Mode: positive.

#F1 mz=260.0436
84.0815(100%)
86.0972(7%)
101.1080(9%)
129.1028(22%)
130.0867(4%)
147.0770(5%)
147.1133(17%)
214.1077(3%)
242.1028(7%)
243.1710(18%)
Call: By mass alone: 84.0815 C5H10N+. Commonly read as 84.0815 (lysine or pipecolate immonium), though other structures fit. Candidate ion formulas, none certain: C6H14NO8S+ (48% of fragment height). Retention 222 s.

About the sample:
Source given for the study: cereal vinegar sediment (food)
Instrument: Q Exactive HF-X
Method: positive mode, HSS T3, Q Exactive HF-X
Material: cereal vinegar sediment
Extract: 80% methanol
Dataset: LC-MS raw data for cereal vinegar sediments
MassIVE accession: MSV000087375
